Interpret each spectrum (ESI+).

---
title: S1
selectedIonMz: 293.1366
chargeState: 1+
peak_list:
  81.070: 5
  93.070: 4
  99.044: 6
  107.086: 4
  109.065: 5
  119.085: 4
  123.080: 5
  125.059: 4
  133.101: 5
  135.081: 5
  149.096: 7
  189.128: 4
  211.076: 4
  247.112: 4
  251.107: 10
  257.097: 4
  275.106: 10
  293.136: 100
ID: The ion is C14H22NaO5+. Another ion of the same compound would help confirm this. Retention 2.4 min.
Annotated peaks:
  293.136 C14H22NaO5+ (precursor)
  189.128 C13H17O+
  149.096 C10H13O+
  133.101 C10H13+
  125.059 C7H9O2+
  119.085 C9H11+
  109.065 C7H9O+
  107.086 C8H11+
  99.044 C5H7O2+
  93.070 C7H9+
  81.070 C6H9+

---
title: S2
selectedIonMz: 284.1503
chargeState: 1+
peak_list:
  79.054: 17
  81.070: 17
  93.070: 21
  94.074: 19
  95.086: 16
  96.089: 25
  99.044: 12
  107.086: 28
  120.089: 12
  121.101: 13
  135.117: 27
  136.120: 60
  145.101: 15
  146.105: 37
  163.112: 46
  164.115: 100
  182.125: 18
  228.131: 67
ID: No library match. No confident formula. Mass differences fit C8H13NO5 to 81.070. Small ions: 163.112 C11H15O+, 145.101 C11H13+, 135.117 C10H15+, 107.086 C8H11+, 99.044 C5H7O2+, 95.086 C7H11+, 93.070 C7H9+, 81.070 C6H9+, 79.054 C6H7+. Retention 3.5 min.

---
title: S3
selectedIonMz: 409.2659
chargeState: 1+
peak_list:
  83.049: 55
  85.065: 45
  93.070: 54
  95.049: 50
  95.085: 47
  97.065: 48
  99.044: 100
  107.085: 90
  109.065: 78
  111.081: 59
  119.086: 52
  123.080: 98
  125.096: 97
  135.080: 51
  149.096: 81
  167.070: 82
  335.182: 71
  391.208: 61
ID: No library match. No confident formula. Small ions: 149.096 C10H13O+, 119.086 C9H11+, 111.081 C7H11O+, 109.065 C7H9O+, 107.085 C8H11+, 99.044 C5H7O2+, 97.065 C6H9O+, 95.085 C7H11+, 95.049 C6H7O+, 93.070 C7H9+, 85.065 C5H9O+, 83.049 C5H7O+. Retention 3.7 min.

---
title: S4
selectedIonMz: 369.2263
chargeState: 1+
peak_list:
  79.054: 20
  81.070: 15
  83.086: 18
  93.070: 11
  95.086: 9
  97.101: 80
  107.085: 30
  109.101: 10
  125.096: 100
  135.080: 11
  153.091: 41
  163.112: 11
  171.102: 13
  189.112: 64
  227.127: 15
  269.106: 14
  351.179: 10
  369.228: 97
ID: Tentative composition C20H33O6+. Another ion of the same compound would help confirm this. Retention 4.1 min.
Annotated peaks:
  369.228 C20H33O6+ (precursor)
  227.127 C12H19O4+
  189.112 C9H17O4+
  171.102 C9H15O3+
  163.112 C11H15O+
  153.091 C9H13O2+
  109.101 C8H13+
  107.085 C8H11+
  97.101 C7H13+
  95.086 C7H11+
  93.070 C7H9+
  83.086 C6H11+
  81.070 C6H9+
  79.054 C6H7+

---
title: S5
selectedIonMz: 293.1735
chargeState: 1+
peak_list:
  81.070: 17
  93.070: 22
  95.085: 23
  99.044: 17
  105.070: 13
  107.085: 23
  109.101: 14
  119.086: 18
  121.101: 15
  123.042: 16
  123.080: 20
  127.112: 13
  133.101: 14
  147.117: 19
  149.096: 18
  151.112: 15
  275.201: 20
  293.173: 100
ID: Ion C15H26NaO4+, likely [M+Na]+ of C15H26O4; structure open. Retention 4.3 min.
Annotated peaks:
  293.173 C15H26NaO4+ (precursor)
  151.112 C10H15O+
  149.096 C10H13O+
  147.117 C11H15+
  133.101 C10H13+
  127.112 C8H15O+
  123.042 C5H8NaO2+
  119.086 C9H11+
  109.101 C8H13+
  107.085 C8H11+
  105.070 C8H9+
  99.044 C5H7O2+
  95.085 C7H11+
  93.070 C7H9+
  81.070 C6H9+

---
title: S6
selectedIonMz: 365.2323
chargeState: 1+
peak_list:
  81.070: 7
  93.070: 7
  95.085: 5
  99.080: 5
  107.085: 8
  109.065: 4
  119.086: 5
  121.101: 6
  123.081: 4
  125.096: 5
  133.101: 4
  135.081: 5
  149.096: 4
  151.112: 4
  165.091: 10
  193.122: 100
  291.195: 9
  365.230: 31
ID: The ion is C21H33O5+. This scan alone may not settle the call. Retention 5.4 min.
Annotated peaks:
  365.230 C21H33O5+ (precursor)
  291.195 C18H27O3+ (C3H6O2 lost)
  193.122 C12H17O2+
  165.091 C10H13O2+
  151.112 C10H15O+
  149.096 C10H13O+
  119.086 C9H11+
  107.085 C8H11+
  99.080 C6H11O+
  95.085 C7H11+
  93.070 C7H9+
  81.070 C6H9+

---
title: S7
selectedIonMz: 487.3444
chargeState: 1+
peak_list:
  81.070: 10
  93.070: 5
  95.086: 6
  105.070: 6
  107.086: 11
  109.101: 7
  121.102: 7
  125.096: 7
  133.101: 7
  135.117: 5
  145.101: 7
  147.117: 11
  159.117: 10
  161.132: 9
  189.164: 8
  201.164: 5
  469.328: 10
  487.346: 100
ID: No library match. No confident formula. Small ions: 161.132 C12H17+, 159.117 C12H15+, 147.117 C11H15+, 145.101 C11H13+, 135.117 C10H15+, 133.101 C10H13+, 109.101 C8H13+, 107.086 C8H11+, 105.070 C8H9+, 95.086 C7H11+, 93.070 C7H9+, 81.070 C6H9+. Retention 5.9 min.

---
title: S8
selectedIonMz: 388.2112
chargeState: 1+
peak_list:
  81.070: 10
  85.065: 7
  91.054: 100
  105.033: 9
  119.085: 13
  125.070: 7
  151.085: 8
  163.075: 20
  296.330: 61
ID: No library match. No confident formula. Small ions: 119.085 C9H11+, 91.054 C7H7+, 81.070 C6H9+. Often a marker: 91.054 (benzyl or tropylium); isomers are possible. Retention 6.2 min.

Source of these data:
Source given for the study: Homo sapiens
Mass spectrometer: Q Exactive
Preparation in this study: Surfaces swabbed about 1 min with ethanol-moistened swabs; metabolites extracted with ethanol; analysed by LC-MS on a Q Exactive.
Extract: ethanol
Setting: house
Material: surface swab
Data set: Homechem LCMS data
Keywords: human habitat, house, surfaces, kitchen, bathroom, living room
